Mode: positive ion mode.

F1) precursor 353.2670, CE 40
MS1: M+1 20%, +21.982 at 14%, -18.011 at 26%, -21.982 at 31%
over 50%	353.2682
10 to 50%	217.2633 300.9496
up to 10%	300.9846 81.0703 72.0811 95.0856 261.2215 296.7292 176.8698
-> Tentative composition C19H38NaO4+. Another ion of the same compound would help confirm this. Retention 0.6 min.

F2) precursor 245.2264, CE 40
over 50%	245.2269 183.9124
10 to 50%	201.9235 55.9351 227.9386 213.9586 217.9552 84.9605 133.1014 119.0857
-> Tentative composition C18H29+. Another ion of the same compound would help confirm this. Some main peaks are unassigned, so the spectrum may be mixed. The spectrum may be mixed. Retention 0.6 min.

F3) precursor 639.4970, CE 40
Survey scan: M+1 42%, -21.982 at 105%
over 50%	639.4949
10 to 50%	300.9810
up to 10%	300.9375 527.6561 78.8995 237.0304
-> Tentative composition C39H68NaO5+. Another ion of the same compound would help confirm this. Retention 0.6 min.

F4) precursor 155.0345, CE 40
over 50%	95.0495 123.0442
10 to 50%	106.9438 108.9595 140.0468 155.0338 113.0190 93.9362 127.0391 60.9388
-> Ion C7H7O4+, likely [M+H]+ of C7H6O4; structure open. The spectrum may be mixed. Retention 0.6 min.

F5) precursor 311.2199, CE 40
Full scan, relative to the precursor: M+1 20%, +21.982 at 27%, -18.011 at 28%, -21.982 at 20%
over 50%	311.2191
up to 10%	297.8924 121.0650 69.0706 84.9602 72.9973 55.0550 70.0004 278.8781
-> The ion is C16H32NaO4+. Another ion of the same compound would help confirm this. Retention 0.6 min.

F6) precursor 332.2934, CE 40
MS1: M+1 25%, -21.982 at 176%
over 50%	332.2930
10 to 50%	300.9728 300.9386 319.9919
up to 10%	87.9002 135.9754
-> Tentative composition C20H39NNaO+. Another ion of the same compound would help confirm this. Retention 0.6 min.

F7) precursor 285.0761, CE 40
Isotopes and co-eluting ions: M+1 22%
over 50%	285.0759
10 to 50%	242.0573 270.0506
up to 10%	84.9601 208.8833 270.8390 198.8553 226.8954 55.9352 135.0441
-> Tentatively Acacetin, COc1ccc(-c2cc(=O)c3c(O)cc(O)cc3o2)cc1 or a related isomer (C16H12O5, [M+H]+). Retention 0.6 min.

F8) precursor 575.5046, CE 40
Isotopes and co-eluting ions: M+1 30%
over 50%	575.5053 [C37H67O4+ (precursor)]
10 to 50%	215.0842 215.0578 95.0861 [C7H11+] 81.0706 [C6H9+] 57.0707 [C4H9+] 67.0551 [C5H7+] 300.9506 83.0864 [C6H11+]
up to 10%	69.0705 [C5H9+]
-> The ion is C37H67O4+. Likely class: Glycerolipids. This scan alone may not settle the call. Retention 0.6 min.

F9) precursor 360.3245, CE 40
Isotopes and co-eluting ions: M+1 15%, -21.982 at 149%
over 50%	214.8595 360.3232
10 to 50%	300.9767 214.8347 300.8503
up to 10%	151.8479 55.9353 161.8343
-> Tentative composition C22H43NNaO+. Another ion of the same compound would help confirm this. Some main peaks are unassigned, so the spectrum may be mixed. Retention 0.6 min.

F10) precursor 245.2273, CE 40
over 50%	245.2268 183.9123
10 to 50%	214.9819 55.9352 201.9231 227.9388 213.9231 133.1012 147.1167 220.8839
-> Fragments with one fitting formula: 147.1167 C11H15+, 133.1012 C10H13+. The spectrum may be mixed. Retention 0.6 min.

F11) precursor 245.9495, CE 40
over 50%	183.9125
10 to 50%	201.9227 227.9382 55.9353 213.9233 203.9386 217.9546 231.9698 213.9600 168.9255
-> Likely inorganic or metal-containing ion. The spectrum may be mixed. Retention 0.7 min.

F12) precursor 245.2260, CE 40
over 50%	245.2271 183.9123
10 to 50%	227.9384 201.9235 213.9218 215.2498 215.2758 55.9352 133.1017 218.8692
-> The ion is C18H29+. Another ion of the same compound would help confirm this. Some main peaks are unassigned, so the spectrum may be mixed. The spectrum may be mixed. Retention 0.7 min.

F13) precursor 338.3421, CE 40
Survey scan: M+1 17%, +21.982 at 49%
over 50%	338.3420 [C22H44NO+ (precursor)] 300.9583
10 to 50%	81.0704 [C6H9+] 69.0704 [C5H9+] 83.0861 [C6H11+] 55.0551 [C4H7+] 321.3156 [C22H41O+ loss of NH3] 57.0705 [C4H9+] 219.8675 95.0857 [C7H11+]
-> The ion is C22H44NO+. Likely class: Fatty Acyls. Retention 0.7 min.

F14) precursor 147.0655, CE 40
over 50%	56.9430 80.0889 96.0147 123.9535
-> The ion is C6H11O4+. Some main peaks are unassigned, so the spectrum may be mixed. The spectrum may be mixed. Retention 0.7 min.

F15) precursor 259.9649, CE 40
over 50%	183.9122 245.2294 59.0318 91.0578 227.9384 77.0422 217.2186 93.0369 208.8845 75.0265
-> Reads as iron adduct ion (FeC4H12O7S+). The spectrum may be mixed. Retention 0.7 min.

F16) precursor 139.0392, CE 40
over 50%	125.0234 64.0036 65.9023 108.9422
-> Tentative composition C7H7O3+. This scan alone may not settle the call. Some main peaks are unassigned, so the spectrum may be mixed. The spectrum may be mixed. Retention 0.7 min.

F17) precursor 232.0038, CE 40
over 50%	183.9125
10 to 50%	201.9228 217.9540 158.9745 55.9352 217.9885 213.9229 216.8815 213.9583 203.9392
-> Likely inorganic or metal-containing ion. The spectrum may be mixed. Retention 0.7 min.

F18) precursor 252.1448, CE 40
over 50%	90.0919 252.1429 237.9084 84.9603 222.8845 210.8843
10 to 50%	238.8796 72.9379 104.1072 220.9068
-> Neutral losses: C6H10O5 to 90.0919. Fragments with one fitting formula: 104.1072 C5H14NO+, 90.0919 C4H12NO+. Commonly read as 104.1072 (choline), though other structures fit. The spectrum may be mixed. Retention 0.7 min.

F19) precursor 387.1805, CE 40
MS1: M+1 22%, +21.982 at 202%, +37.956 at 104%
over 50%	105.0703 [C8H9+]
10 to 50%	216.0202 215.9936
up to 10%	300.9760 368.0200 55.9357 217.9457 79.0752
-> [M+H]+ of C22H26O6; best candidate, uncertain: Cc1ccc(C2OC3COC(c4ccc(C)cc4)OC3C(C(O)CO)O2)cc1. This scan alone may not settle the call. Retention 0.7 min.
Chance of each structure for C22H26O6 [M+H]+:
- Cc1ccc(C2OC3COC(c4ccc(C)cc4)OC3C(C(O)CO)O2)cc1 0.54
- not listed 0.46

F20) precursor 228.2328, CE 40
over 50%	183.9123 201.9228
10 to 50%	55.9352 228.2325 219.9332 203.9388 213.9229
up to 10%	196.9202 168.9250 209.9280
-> Likely inorganic or metal-containing ion. The spectrum may be mixed. Retention 0.7 min.

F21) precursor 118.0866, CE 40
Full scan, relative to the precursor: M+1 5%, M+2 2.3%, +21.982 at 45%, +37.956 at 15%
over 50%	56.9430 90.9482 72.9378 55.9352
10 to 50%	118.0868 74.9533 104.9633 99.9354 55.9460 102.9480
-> Likely inorganic or metal-containing ion. This scan alone may not settle the call. Retention 0.7 min.

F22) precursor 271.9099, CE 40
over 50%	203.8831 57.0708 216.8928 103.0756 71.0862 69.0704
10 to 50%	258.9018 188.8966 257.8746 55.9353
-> Likely inorganic or metal-containing ion. The spectrum may be mixed. Retention 0.7 min.

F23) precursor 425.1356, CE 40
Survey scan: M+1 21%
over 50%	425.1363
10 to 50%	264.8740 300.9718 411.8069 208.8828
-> Tentative composition C22H26KO6+. Another ion of the same compound would help confirm this. Retention 0.7 min.

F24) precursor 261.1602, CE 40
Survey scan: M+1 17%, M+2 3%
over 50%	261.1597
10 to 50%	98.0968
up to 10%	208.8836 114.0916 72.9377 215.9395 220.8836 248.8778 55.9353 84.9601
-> Likely inorganic or metal-containing ion. This scan alone may not settle the call. Retention 0.7 min.

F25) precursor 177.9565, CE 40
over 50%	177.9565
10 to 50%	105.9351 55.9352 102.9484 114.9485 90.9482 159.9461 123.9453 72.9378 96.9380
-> Likely inorganic or metal-containing ion. Retention 0.7 min.

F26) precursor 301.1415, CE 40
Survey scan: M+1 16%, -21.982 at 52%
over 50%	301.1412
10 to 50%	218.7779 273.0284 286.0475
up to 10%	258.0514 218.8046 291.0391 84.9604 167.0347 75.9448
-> The ion is C16H22NaO4+. Another ion of the same compound would help confirm this. Retention 0.7 min.

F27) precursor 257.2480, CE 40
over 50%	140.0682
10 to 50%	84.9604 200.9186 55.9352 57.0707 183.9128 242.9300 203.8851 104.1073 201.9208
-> Tentative composition C16H33O2+. This scan alone may not settle the call. Some main peaks are unassigned, so the spectrum may be mixed. The spectrum may be mixed. Retention 0.7 min.

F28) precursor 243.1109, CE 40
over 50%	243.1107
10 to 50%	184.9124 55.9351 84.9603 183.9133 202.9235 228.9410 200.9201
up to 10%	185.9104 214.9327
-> The ion is C12H16N2NaO2+. Another ion of the same compound would help confirm this. The spectrum may be mixed. Retention 0.7 min.

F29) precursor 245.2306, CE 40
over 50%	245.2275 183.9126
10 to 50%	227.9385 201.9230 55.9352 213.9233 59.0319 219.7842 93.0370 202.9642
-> Unassigned. The spectrum may be mixed. Retention 0.7 min.

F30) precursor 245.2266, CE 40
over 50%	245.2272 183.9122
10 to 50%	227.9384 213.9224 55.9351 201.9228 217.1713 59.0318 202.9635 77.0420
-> The ion is C18H29+. Another ion of the same compound would help confirm this. Some main peaks are unassigned, so the spectrum may be mixed. The spectrum may be mixed. Retention 0.7 min.

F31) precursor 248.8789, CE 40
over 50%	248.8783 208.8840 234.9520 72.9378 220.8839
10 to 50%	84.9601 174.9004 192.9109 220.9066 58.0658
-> Likely inorganic or metal-containing ion. The spectrum may be mixed. Retention 0.7 min.

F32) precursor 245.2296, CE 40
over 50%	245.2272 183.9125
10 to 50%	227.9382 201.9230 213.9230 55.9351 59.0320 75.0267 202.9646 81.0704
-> Unassigned. The spectrum may be mixed. Retention 0.7 min.

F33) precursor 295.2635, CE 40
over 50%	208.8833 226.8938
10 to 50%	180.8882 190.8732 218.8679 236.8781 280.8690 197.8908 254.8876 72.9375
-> Likely inorganic or metal-containing ion. The spectrum may be mixed. Retention 0.7 min.

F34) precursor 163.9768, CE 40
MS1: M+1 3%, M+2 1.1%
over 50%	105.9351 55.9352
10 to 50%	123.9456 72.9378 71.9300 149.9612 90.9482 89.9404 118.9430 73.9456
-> Likely inorganic or metal-containing ion. Retention 0.7 min.

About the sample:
Species: Triticum aestivum
Instrument: Thermo Q Exactive HF-X Orbitrap
Extract: 80% methanol
Method: positive polarity, C18
Strain: Zhoumai 22
Material: grain
Run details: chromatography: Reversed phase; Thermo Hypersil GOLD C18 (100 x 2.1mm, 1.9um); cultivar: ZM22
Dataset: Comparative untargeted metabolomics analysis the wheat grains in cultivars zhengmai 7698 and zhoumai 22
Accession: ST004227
